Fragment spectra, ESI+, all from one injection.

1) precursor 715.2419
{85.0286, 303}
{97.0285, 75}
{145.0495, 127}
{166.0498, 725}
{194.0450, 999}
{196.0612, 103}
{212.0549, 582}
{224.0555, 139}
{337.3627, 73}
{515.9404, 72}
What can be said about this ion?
Tentatively HMBOA dihexose, COc1ccc2c(c1)OC(OC1OC(CO)C(O)C(OC3OC(CO)C(OC4OC(CO)C(O)C(O)C4O)C(O)C3O)C1O)C(=O)N2O or a related isomer (C27H39NO20, [M+NH4]+). Elutes at 1.8 min.
Structure candidates for C27H39NO20 [M+NH4]+, most likely first: HMBOA dihexose, COc1ccc2c(c1)OC(OC1OC(CO)C(O)C(OC3OC(CO)C(OC4OC(CO)C(O)C(O)C4O)C(O)C3O)C1O)C(=O)N2O (23%); not listed (77%)
Assigned peaks: 85.0286 C4H5O2+; 97.0285 C5H5O2+; 145.0495 C6H9O4+; 166.0498 C8H8NO3+; 194.0450 C9H8NO4+; 196.0612 C9H10NO4+; 212.0549 C9H10NO5+; 224.0555 C10H10NO5+

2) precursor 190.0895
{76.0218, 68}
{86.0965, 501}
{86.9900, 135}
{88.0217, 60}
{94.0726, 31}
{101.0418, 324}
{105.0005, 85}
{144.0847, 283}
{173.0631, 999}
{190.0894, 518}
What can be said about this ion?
Tentatively 2-(2-methylpropyl)-1,3-thiazolidine-4-carboxylic acid, CC(C)CC1NC(C(=O)O)CS1 (C8H15NO2S, [M+H]+). Likely class: Carboxylic acids and derivatives. Elutes at 1.8 min.
Structure candidates for C8H15NO2S [M+H]+, most likely first: 2-(2-methylpropyl)-1,3-thiazolidine-4-carboxylic acid, CC(C)CC1NC(C(=O)O)CS1 (68%); 2-butan-2-yl-1,3-thiazolidine-4-carboxylic acid, CCC(C)C1NC(C(=O)O)CS1 (5%); not listed (27%)
Assigned peaks: 76.0218 C2H6NS+; 86.0965 C5H12N+; 86.9900 C3H3OS+; 88.0217 C3H6NS+; 101.0418 C5H9S+; 105.0005 C3H5O2S+; 144.0847 C7H14NS+; 173.0631 C8H13O2S+; 190.0894 C8H16NO2S+ (precursor)

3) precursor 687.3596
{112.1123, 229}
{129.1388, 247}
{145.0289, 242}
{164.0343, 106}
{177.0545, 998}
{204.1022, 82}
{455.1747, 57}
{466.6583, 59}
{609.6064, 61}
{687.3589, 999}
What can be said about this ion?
Best ion formula, uncertain: C35H51N4O10+. Elutes at 1.8 min.
Assigned peaks: 112.1123 C7H14N+; 129.1388 C7H17N2+; 145.0289 C9H5O2+; 164.0343 C8H6NO3+; 177.0545 C10H9O3+; 204.1022 C12H14NO2+; 687.3589 C35H51N4O10+ (precursor)

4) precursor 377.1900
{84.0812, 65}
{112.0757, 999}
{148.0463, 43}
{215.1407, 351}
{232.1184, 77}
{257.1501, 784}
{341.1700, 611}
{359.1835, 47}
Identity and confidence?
Likely formula C16H28N2O8 ([M+H]+, ion C16H29N2O8+). Elutes at 1.8 min.
Assigned peaks: 84.0812 C5H10N+; 112.0757 C6H10NO+; 232.1184 C10H18NO5+; 257.1501 C12H21N2O4+; 341.1700 C16H25N2O6+

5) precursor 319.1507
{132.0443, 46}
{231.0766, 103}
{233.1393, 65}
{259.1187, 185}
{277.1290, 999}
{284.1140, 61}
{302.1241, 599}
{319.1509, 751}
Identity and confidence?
Best ion formula, uncertain: C14H19N6O3+. Elutes at 1.8 min.
Assigned peaks: 132.0443 C8H6NO+; 231.0766 C12H11N2O3+; 233.1393 C12H17N4O+; 259.1187 C13H15N4O2+; 277.1290 C13H17N4O3+; 284.1140 C14H14N5O2+; 302.1241 C14H16N5O3+; 319.1509 C14H19N6O3+ (precursor)

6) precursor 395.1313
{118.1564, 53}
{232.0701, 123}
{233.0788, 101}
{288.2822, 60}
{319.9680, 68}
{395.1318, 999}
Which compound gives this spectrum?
Likely formula C17H24O9 ([M+Na]+, ion C17H24NaO9+). Elutes at 1.8 min.
Structure candidates for C17H24O9 [M+Na]+, most likely first: COc1cc(C=CCO)cc(CO)c1OC1OC(CO)C(O)C(O)C1O (6%); C=CC(O)c1cc(OC)c(OC2OC(CO)C(O)C(O)C2O)c(OC)c1 (5%); COc1cc(C2OC2C)cc(OC)c1OC1OC(CO)C(O)C(O)C1O (in silico) (3%); not listed (86%)
Assigned peaks: 232.0701 C11H13NaO4+•; 233.0788 C11H14NaO4+; 395.1318 C17H24NaO9+ (precursor)

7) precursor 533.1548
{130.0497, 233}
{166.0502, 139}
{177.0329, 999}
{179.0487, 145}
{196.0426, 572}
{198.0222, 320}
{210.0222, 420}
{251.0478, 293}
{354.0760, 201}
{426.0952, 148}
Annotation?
Likely formula C20H28N4O11S ([M+H]+, ion C20H29N4O11S+). Likely class: Carboxylic acids and derivatives. Elutes at 1.8 min.
Assigned peaks: 130.0497 C5H8NO3+; 166.0502 C8H8NO3+; 196.0426 C9H10NO2S+; 198.0222 C8H8NO3S+; 210.0222 C9H8NO3S+; 354.0760 C14H16N3O6S+; 426.0952 C17H20N3O8S+

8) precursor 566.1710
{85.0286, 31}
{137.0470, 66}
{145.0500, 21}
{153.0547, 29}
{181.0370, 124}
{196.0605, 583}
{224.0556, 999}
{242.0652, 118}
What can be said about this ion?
Best ion formula, uncertain: C22H32NO16+. Elutes at 1.9 min.
Assigned peaks: 181.0370 C8H7NO4+•; 196.0605 C9H10NO4+; 224.0556 C10H10NO5+; 242.0652 C10H12NO6+

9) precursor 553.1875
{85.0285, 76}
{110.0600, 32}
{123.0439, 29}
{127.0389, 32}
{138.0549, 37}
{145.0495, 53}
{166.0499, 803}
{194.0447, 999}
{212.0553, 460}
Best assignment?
Tentatively DIBOA dihexose, COc1ccc2c(c1)OC(OC1OC(CO)C(O)C(OC3OC(CO)C(O)C(O)C3O)C1O)C(=O)N2O or a related isomer (C21H29NO15, [M+NH4]+). Elutes at 1.9 min.
Structure candidates for C21H29NO15 [M+NH4]+, most likely first: DIBOA dihexose, COc1ccc2c(c1)OC(OC1OC(CO)C(O)C(OC3OC(CO)C(O)C(O)C3O)C1O)C(=O)N2O (26%); COc1ccc2c(c1)OC(OC1OC(CO)C(O)C(O)C1O)C(=O)N2OC1OC(CO)C(O)C(O)C1O (13%); COc1ccc2c(c1)OC(OC1OC(COC3OC(CO)C(O)C(O)C3O)C(O)C(O)C1O)C(=O)N2O (in silico) (5%); COc1ccc2c(c1)OC(OC1OC(CO)C(OC3OC(CO)C(O)C(O)C3O)C(O)C1O)C(=O)N2O (in silico) (3%); DIMBOA + O-Hex-Hex, COc1ccc2c(c1)OC(OC1OC(CO)C(O)C(O)C1OC1OC(CO)C(O)C(O)C1O)C(=O)N2O (in silico) (3%); not listed (50%)
Assigned peaks: 85.0285 C4H5O2+; 145.0495 C6H9O4+; 166.0499 C8H8NO3+; 194.0447 C9H8NO4+; 212.0553 C9H10NO5+

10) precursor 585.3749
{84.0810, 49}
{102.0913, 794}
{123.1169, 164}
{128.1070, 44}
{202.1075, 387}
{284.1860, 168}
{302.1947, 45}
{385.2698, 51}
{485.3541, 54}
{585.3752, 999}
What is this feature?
Best ion formula, uncertain: C30H53N2O9+. Elutes at 1.9 min.
Structure candidates for C30H52N2O9 [M+H]+, most likely first: CC1(C)CC(OC(=O)CCC(=O)OC2CC(C)(C)N(CCOC(=O)CCC(=O)O)C(C)(C)C2)CC(C)(C)N1CCO (in silico) (10%); not listed (90%)
Assigned peaks: 84.0810 C5H10N+; 102.0913 C5H12NO+; 123.1169 C9H15+; 128.1070 C7H14NO+; 202.1075 C9H16NO4+; 284.1860 C15H26NO4+; 385.2698 C20H37N2O5+; 585.3752 C30H53N2O9+ (precursor)

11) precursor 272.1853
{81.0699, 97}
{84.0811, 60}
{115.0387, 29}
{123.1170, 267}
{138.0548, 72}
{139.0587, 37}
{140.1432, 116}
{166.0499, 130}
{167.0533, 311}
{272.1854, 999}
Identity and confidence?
Best ion formula, uncertain: C14H26NO4+. Elutes at 1.9 min.
Structure candidates for C14H25NO4 [M+H]+, most likely first: CC1(C)CC(OC(=O)CCCC(=O)O)CC(C)(C)N1 (30%); COC(=O)CCC(=O)OC1CC(C)(C)NC(C)(C)C1 (19%); not listed (51%)
Assigned peaks: 81.0699 C6H9+; 84.0811 C5H10N+; 115.0387 C5H7O3+; 123.1170 C9H15+; 138.0548 C7H8NO2+; 140.1432 C9H18N+; 272.1854 C14H26NO4+ (precursor)

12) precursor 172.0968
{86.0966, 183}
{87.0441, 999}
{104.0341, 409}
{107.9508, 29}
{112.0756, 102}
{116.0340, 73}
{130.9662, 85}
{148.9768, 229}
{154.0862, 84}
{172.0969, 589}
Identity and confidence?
Ion formula C8H14NO3+; adduct and structure open. This scan alone may not settle the call. Elutes at 1.9 min.
Assigned peaks: 86.0966 C5H12N+; 87.0441 C4H7O2+; 104.0341 C3H6NO3+; 112.0756 C6H10NO+; 116.0340 C4H6NO3+; 154.0862 C8H12NO2+; 172.0969 C8H14NO3+ (precursor)

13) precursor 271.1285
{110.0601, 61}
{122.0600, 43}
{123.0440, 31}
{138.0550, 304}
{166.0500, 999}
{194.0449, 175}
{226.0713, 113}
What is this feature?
Best ion formula, uncertain: C12H19N2O5+. Elutes at 2.0 min.
Structure candidates for C12H15NO5 [M+NH4]+, most likely first: CCOC1Oc2cc(OC)ccc2N(OC)C1=O (in silico) (11%); not listed (89%)
Assigned peaks: 110.0601 C6H8NO+; 122.0600 C7H8NO+; 138.0550 C7H8NO2+; 166.0500 C8H8NO3+; 194.0449 C9H8NO4+; 226.0713 C10H12NO5+

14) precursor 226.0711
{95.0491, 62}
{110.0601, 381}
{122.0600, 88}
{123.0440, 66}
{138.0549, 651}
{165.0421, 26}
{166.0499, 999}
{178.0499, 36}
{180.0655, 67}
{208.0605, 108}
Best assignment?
Tentatively HDMBOA, COc1ccc2c(c1)OC(O)C(=O)N2OC (C10H11NO5, [M+H]+). Elutes at 2.0 min.
Structure candidates for C10H11NO5 [M+H]+, most likely first: HDMBOA, COc1ccc2c(c1)OC(O)C(=O)N2OC (66%); COC(=O)C(=O)Nc1cc(OC)ccc1O (in silico) (3%); not listed (31%)
Assigned peaks: 95.0491 C6H7O+; 110.0601 C6H8NO+; 122.0600 C7H8NO+; 123.0440 C7H7O2+; 138.0549 C7H8NO2+; 166.0499 C8H8NO3+; 180.0655 C9H10NO3+; 208.0605 C10H10NO4+

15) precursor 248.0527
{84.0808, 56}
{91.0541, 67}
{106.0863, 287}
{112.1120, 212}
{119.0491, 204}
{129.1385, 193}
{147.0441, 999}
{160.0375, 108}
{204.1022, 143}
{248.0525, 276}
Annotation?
Likely formula C10H11NO5 ([M+Na]+, ion C10H11NNaO5+). This ion alone may not settle the call. Elutes at 2.0 min.
Assigned peaks: 91.0541 C7H7+; 119.0491 C8H7O+; 147.0441 C9H7O2+; 160.0375 C7H7NNaO2+; 248.0525 C10H11NNaO5+ (precursor)

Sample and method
Sample origin: Zea mays, Bacillus subtilis
Instrument: Q-Exactive
Preparation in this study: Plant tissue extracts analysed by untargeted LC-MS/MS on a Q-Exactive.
Sample metadata: time: time point T2; material: root
Project: Corn Time Laps II
Keywords: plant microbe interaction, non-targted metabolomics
